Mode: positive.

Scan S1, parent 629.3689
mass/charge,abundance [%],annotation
435.326,100,C30H43O2+
389.320,22,C29H41+
201.163,21,C15H21+
175.148,21,C13H19+
453.337,21,C30H45O3+
177.164,20,C13H21+
213.164,19,C16H21+
407.331,19,C29H43O+
189.163,19,C14H21+
161.133,17,C12H17+
259.169,14,C17H23O2+
135.117,13,C10H15+
299.200,13,C20H27O2+
173.133,12,C13H17+
141.018,11,C6H5O4+
149.132,10,C11H17+
583.371,10,
285.185,10,C19H25O2+
241.195,10,C18H25+
187.149,10,C14H19+
203.179,10,C15H23+
163.147,9,C12H19+
147.117,9,C11H15+
109.101,9,C8H13+
159.117,9,C12H15+
215.179,8,C16H23+
121.102,8,C9H13+
227.180,8,C17H23+
Call: Best ion formula, uncertain: C36H53O9+. RT 6.8 min.

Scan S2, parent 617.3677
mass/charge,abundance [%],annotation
233.153,100,C15H21O2+
175.112,49,C12H15O+
215.143,49,C15H19O+
423.327,46,C29H43O2+
365.283,39,C26H37O+
405.314,31,C29H41O+
617.365,24,C35H53O9+ (precursor)
395.331,21,C28H43O+
441.336,17,C29H45O3+
147.117,15,C11H15+
337.290,15,C25H37+
107.086,14,C8H11+
229.195,13,C17H25+
241.195,12,C18H25+
95.086,12,C7H11+
187.148,10,C14H19+
203.181,10,
121.101,9,C9H13+
141.018,9,C6H5O4+
149.132,8,C11H17+
347.273,8,C26H35+
109.101,8,C8H13+
599.366,7,
243.211,7,C18H27+
205.158,7,C14H21O+
393.314,7,C28H41O+
377.319,7,C28H41+
139.111,7,C9H15O+
Call: Best ion formula, uncertain: C35H53O9+. RT 6.8 min.

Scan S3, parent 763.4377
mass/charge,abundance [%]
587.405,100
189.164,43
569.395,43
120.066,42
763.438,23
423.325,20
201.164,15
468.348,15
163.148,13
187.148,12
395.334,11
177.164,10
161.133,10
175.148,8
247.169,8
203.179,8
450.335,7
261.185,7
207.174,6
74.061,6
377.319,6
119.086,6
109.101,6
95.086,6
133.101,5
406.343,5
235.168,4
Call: Neutral losses: C6H8O6 to 587.405. By mass alone: 163.148 C12H19+, 161.133 C12H17+, 133.101 C10H13+, 120.066 C4H10NO3+, 119.086 C9H11+, 109.101 C8H13+, 95.086 C7H11+. No formula scored well. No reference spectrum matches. RT 6.5 min.

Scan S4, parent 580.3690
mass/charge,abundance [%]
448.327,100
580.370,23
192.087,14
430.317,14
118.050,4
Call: Neutral losses: C5H8O4 to 448.327. Candidate ion formulas, none certain: C28H54NO11+ (79% of fragment height). If right, neutral C28H53NO11, [M+H]+. Assuming C28H54NO11+: peaks explained: 448.327 C23H46NO7+, 430.317 C23H44NO6+, 192.087 C7H14NO5+, 118.050 C4H8NO3+. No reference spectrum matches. RT 7.2 min.

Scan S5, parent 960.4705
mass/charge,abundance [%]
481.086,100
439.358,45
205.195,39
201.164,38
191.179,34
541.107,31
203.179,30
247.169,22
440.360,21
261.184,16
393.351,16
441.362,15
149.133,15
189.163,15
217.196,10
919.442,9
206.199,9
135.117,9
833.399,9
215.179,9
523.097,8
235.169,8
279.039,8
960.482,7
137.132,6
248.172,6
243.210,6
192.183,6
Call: Best ion formula, uncertain: C46H72NO20+. The selected precursor is its M+2 isotope peak. RT 6.9 min.

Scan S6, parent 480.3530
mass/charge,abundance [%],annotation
318.300,100,C18H40NO3+
480.353,36,C24H50NO8+ (precursor)
60.045,25,C2H6NO+
300.290,18,C18H38NO2+
439.358,17,
282.279,10,C18H36NO+
191.179,9,C14H23+
360.310,6,C20H42NO4+
224.113,5,C8H18NO6+
462.341,4,C24H48NO7+ (H2O lost)
203.180,4,C15H23+
Call: Tentatively the lipid HexSPB 18:0;O3 (C24H49NO8, [M+H]+). RT 7.0 min.

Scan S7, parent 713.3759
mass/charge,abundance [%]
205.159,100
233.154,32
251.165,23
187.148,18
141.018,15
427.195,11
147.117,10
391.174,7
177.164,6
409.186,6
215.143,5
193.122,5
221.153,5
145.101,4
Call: By mass alone: 147.117 C11H15+. Candidate ion formulas, none certain: C36H57O14+ (82% of fragment height). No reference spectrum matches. RT 6.1 min.

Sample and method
Organism or sample type: Sesbania emerus
MS platform: Orbitrap Fusion
Sample: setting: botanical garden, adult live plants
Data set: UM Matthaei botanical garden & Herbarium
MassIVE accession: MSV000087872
